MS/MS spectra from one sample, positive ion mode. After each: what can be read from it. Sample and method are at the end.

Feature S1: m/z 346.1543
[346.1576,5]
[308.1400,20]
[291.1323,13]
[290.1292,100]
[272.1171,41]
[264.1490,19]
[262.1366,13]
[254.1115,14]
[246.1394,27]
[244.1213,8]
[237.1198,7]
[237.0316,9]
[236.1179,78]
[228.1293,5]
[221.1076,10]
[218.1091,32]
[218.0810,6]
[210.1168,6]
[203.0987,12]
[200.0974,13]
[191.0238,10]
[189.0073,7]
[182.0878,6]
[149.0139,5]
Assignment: Reads as calcium adduct ion (CaC15H27N2O3Na+). Eluted at 274 s.

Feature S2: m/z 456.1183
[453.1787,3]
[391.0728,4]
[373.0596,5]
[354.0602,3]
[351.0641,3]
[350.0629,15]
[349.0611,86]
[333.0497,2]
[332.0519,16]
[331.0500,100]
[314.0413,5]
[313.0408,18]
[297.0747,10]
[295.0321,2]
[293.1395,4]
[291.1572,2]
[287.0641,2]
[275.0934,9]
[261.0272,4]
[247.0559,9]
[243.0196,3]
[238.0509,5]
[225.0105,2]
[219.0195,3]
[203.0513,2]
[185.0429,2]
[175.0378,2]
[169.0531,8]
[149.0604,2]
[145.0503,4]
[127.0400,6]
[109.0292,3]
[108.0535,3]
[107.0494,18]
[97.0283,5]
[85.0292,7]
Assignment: Low-mass fragments fit 127.0400 C6H7O3+, 85.0292 C4H5O2+. Formula: undetermined. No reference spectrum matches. Eluted at 218 s.

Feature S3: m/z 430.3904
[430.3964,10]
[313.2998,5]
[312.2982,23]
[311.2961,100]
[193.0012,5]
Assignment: [M]+ of C25H52NO4; a weak lead is bis(2-hydroxyethyl)-methyl-(2-octadecanoyloxyethyl)azanium, CCCCCCCCCCCCCCCCCC(=O)OCC[N+](C)(CCO)CCO or something close to it. Eluted at 451 s.
Fragment ions: 311.2961 C20H39O2+
Ranked candidates: bis(2-hydroxyethyl)-methyl-(2-octadecanoyloxyethyl)azanium, CCCCCCCCCCCCCCCCCC(=O)OCC[N+](C)(CCO)CCO as [M]+, p=0.62 | 2-(2-prop-2-enoxyethoxy)ethyl octadecanoate, C=CCOCCOCCOC(=O)CCCCCCCCCCCCCCCCC as [M+NH4]+, p=0.04 | 2-[2-[2-(methylamino)ethoxy]ethoxy]ethyl octadecanoate, CCCCCCCCCCCCCCCCCC(=O)OCCOCCOCCNC as [M+H]+, p=0.03 | something else, p=0.31

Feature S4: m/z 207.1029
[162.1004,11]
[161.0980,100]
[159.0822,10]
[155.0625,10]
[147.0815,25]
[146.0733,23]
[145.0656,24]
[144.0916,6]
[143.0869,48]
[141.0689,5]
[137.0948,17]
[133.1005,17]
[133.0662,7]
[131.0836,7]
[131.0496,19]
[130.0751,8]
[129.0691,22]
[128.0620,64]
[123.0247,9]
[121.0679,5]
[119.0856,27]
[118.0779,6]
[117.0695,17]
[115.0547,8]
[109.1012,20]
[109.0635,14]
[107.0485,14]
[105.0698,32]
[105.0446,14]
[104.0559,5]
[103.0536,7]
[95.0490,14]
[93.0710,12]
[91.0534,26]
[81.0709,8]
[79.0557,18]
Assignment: Ion C12H15O3+, likely [M+H]+ of C12H14O3; structure open. Eluted at 193 s.
Fragment ions: 79.0557 C6H7+ | 81.0709 C6H9+ | 91.0534 C7H7+ | 93.0710 C7H9+ | 95.0490 C6H7O+ | 103.0536 C8H7+ | 105.0698 C8H9+ | 107.0485 C7H7O+ | 109.1012 C8H13+ (loss of C4H2O3) | 115.0547 C9H7+ (loss of C3H8O3) | 117.0695 C9H9+ (loss of C3H6O3) | 119.0856 C9H11+ (loss of C3H4O3) | 128.0620 C10H8+• | 131.0496 C9H7O+ (loss of C3H8O2) | 133.0662 C9H9O+ (loss of C3H6O2) | 143.0869 C11H11+ (loss of CH2O2 + H2O) | 145.0656 C10H9O+ (loss of C2H6O2) | 146.0733 C10H10O+• | 147.0815 C10H11O+ (loss of C2H4O2)

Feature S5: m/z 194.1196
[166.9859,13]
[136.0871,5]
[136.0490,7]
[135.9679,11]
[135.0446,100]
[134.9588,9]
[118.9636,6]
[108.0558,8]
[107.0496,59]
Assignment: Ion formula probably C11H16NO2+. A better scan would help confirm this. Eluted at 732 s.
Fragment ions: 107.0496 C7H7O+ (loss of C4H9NO) | 135.0446 C8H7O2+ (loss of C3H9N)

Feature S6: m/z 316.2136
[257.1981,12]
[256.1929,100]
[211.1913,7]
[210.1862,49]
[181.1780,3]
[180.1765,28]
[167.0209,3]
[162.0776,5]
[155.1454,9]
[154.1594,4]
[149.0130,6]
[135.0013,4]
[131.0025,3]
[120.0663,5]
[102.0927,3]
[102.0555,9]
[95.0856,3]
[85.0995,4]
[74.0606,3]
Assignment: [M+H]+ of C16H29NO5; a weak lead is Glu-C11:0, CCCCCCCCCCC(=O)NC(CCC(=O)O)C(=O)O or something close to it. Class: Carboxylic acids and derivatives. Eluted at 334 s.
Fragment ions: 102.0555 C4H8NO2+ | 120.0663 C4H10NO3+ | 162.0776 C6H12NO4+ | 180.1765 C12H22N+ | 210.1862 C13H24NO+ | 256.1929 C14H26NO3+ (loss of C2H4O2)

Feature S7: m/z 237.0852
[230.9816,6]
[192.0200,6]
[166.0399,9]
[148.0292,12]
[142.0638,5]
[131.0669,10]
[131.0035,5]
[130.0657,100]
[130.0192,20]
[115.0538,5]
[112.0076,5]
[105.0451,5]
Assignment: Tentative formulas, best first: C9H12F3N2O2+ (score 0.12, explains 50%). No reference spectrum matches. Eluted at 187 s.

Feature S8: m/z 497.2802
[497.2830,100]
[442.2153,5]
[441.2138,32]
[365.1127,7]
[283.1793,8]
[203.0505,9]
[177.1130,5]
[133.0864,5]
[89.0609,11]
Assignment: Ion formula probably C32H37N2O3+. A better scan would help confirm this. Eluted at 480 s.

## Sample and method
Organism or sample type: Malus domestica
Mass spectrometer: maXis
Material: apple cider
Strain: Ribston Pippin
Method: maXis Impact, C18, positive
Extract: methanol-water (4:1)
